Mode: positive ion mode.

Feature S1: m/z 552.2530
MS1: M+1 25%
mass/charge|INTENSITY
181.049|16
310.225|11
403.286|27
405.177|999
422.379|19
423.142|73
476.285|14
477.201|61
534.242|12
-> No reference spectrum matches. Ranked ion formulas (unconfirmed): C26H38N3O10+ (81% of fragment height). Retention time: 4218 s. Collision energy 35.

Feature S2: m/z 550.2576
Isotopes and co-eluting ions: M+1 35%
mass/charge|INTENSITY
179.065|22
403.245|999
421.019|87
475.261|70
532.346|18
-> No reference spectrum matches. Ranked ion formulas (unconfirmed): C27H40N3O7S+ (77% of fragment height). Retention time: 4214 s. Collision energy 35.

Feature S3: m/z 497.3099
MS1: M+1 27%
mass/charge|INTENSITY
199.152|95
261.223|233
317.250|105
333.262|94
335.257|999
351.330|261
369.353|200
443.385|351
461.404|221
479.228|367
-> Tentative composition C27H45O8+. Much of the strong signal is not assigned to this ion. Retention time: 4325 s. Collision energy 35.

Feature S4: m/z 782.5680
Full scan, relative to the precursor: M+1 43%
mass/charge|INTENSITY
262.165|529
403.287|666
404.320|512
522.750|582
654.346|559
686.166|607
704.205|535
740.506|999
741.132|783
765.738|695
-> Tentative composition C44H81NO8P+. Much of the strong signal is not assigned to this ion. Retention time: 4163 s. Collision energy 35.

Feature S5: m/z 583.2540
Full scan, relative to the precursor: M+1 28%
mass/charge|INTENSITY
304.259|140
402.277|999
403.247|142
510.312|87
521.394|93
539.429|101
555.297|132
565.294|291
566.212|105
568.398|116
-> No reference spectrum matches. Ranked ion formulas (unconfirmed): C27H44N4O4PS2+ (56% of fragment height). Retention time: 4273 s. Collision energy 35.

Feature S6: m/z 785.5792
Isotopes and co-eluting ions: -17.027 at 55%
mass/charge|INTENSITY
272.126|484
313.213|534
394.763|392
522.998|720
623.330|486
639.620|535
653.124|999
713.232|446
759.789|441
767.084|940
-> Tentative composition C43H82N2O8P+. Much of the strong signal is not assigned to this ion. Retention time: 4280 s. Collision energy 35.

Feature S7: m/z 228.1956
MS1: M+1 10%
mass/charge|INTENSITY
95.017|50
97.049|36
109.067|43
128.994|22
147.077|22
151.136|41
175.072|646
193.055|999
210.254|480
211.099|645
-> Tentative composition C13H26NO2+. This scan alone may not settle the call. Much of the strong signal is not assigned to this ion. Retention time: 4236 s. Collision energy 35.

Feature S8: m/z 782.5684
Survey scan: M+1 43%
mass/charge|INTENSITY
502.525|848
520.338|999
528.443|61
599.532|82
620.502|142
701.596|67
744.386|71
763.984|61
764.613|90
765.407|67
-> Tentative composition C44H81NO8P+. Likely class: Glycerophospholipids. Retention time: 4144 s. Collision energy 35.
Peak formulas, by exact mass: 520.338 C26H51NO7P+ | 528.443 C34H58NO3+

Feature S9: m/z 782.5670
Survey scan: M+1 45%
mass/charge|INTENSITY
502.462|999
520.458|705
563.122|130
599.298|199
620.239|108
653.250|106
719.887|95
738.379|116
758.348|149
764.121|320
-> Tentative composition C42H82NNaO8P+. Retention time: 4324 s. Collision energy 35.

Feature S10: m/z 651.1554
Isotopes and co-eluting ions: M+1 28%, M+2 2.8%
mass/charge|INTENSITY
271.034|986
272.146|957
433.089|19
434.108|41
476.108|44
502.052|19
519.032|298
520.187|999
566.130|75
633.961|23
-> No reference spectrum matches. Ranked ion formulas (unconfirmed): C21H37N2O17P2+ (85% of fragment height). Retention time: 4193 s. Collision energy 35.

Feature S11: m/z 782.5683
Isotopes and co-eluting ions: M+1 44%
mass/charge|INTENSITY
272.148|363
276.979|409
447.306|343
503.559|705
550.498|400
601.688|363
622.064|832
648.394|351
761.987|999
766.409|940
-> Tentative composition C44H81NO8P+. Much of the strong signal is not assigned to this ion. Retention time: 4170 s. Collision energy 35.

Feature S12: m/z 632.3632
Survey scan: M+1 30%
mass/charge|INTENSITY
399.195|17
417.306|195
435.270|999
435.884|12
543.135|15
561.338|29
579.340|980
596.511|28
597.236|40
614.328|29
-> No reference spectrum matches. No formula scored well. Retention time: 4199 s. Collision energy 35.

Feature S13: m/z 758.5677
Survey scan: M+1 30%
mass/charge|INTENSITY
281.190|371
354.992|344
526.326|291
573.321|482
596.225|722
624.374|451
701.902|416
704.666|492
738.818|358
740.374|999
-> Tentative composition C42H81NO8P+. Much of the strong signal is not assigned to this ion. Retention time: 4290 s. Collision energy 35.

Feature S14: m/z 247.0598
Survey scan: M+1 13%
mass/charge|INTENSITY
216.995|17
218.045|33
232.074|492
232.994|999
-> The ion is C13H11O5+. This scan alone may not settle the call. Much of the strong signal is not assigned to this ion. Retention time: 4294 s. Collision energy 35.

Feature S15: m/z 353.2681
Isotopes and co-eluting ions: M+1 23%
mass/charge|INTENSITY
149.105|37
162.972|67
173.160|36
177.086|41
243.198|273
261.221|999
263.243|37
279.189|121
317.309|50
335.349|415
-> Tentative composition C21H37O4+. Retention time: 4320 s. Collision energy 35.
Peak formulas, by exact mass: 261.221 C18H29O+ (C3H8O3 lost)

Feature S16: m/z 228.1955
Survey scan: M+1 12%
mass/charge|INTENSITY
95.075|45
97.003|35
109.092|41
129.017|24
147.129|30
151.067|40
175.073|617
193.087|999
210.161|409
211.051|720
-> Tentative composition C13H26NO2+. This scan alone may not settle the call. Much of the strong signal is not assigned to this ion. Retention time: 4234 s. Collision energy 35.

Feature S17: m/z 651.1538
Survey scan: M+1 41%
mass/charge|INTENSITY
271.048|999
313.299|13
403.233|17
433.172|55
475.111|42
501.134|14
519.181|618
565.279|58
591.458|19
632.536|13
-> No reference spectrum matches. Ranked ion formulas (unconfirmed): C23H32N4O16P+ (81% of fragment height). Retention time: 4318 s. Collision energy 35.

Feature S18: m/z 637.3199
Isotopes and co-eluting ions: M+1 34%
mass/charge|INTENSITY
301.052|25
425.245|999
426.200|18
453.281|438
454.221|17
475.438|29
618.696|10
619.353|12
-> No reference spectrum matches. Ranked ion formulas (unconfirmed): C31H50NaO12+ (85% of fragment height); C28H49N2O14+ (85% of fragment height). Retention time: 4179 s. Collision energy 35.

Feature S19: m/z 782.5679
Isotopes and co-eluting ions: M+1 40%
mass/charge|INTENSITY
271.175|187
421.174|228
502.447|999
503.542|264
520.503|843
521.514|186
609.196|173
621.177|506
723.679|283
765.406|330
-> Tentatively the lipid PC 36:4 (C44H80NO8P, [M+H]+). Retention time: 4172 s. Collision energy 35.

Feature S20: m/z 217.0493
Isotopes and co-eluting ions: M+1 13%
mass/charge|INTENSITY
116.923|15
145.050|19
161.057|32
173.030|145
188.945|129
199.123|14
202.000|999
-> Tentative composition C12H9O4+. Much of the strong signal is not assigned to this ion. Retention time: 4296 s. Collision energy 35.

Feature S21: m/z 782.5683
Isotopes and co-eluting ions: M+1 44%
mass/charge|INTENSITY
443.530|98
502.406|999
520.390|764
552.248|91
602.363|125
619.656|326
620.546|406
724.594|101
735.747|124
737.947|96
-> Tentative composition C44H81NO8P+. Retention time: 4169 s. Collision energy 35.

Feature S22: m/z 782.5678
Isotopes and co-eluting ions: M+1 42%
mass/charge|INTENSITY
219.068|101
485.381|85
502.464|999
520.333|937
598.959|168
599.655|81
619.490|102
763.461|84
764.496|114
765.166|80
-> Tentatively the lipid PC 36:4 (C44H80NO8P, [M+H]+). Retention time: 4167 s. Collision energy 35.
Peak formulas, by exact mass: 219.068 C15H9NO+• | 502.464 C33H60NO2+ | 520.333 C30H49O5P+•

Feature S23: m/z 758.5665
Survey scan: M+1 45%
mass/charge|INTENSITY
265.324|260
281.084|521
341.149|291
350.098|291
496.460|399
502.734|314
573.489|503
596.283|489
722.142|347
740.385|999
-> Tentative composition C42H81NO8P+. This scan alone may not settle the call. Much of the strong signal is not assigned to this ion. Retention time: 4265 s. Collision energy 35.

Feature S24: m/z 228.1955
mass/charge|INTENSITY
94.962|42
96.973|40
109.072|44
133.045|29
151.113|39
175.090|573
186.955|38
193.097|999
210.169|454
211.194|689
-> Tentative composition C13H26NO2+. Much of the strong signal is not assigned to this ion. Retention time: 4207 s. Collision energy 35.

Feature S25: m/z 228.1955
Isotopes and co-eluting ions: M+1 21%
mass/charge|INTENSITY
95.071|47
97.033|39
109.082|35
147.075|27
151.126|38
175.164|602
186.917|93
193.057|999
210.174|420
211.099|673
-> Tentative composition C13H26NO2+. Much of the strong signal is not assigned to this ion. Retention time: 4208 s. Collision energy 35.

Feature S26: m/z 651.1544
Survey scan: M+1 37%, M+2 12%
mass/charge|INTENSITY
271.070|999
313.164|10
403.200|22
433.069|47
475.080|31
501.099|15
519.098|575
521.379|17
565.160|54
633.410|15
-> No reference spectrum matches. Ranked ion formulas (unconfirmed): C23H32N4O16P+ (92% of fragment height). Retention time: 4266 s. Collision energy 35.

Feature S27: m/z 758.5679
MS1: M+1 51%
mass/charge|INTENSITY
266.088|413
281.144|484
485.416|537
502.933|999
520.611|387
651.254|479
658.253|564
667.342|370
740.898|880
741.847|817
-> Tentative composition C42H81NO8P+. Much of the strong signal is not assigned to this ion. Retention time: 4266 s. Collision energy 35.

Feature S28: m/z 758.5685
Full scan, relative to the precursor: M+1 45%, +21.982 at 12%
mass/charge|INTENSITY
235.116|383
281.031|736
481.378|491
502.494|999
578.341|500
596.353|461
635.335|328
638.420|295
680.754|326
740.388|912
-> Tentative composition C42H81NO8P+. This scan alone may not settle the call. Retention time: 4303 s. Collision energy 35.

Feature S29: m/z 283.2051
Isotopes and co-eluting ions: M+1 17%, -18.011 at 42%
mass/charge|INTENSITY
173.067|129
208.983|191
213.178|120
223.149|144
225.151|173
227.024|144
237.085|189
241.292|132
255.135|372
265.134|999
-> Tentative composition C20H27O+. This scan alone may not settle the call. Much of the strong signal is not assigned to this ion. Retention time: 4344 s. Collision energy 35.

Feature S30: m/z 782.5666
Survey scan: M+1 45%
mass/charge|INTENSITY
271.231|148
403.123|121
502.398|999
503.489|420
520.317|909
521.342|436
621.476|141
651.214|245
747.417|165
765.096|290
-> Tentatively the lipid PC 34:1 (C42H82NO8P, [M+Na]+). Retention time: 4273 s. Collision energy 35.

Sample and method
Listed for the study as a whole: Petroselinum crispum, blank sample
Acquired on: LTQ-FT (Thermo Fisher Scientific)
Run details: organism: Petroselinum crispum; treatment: greenhouse grown, 34S labeled; cultivar: Paramount; tissue: shoot
Title: LC-MS analysis of parsley
Accession: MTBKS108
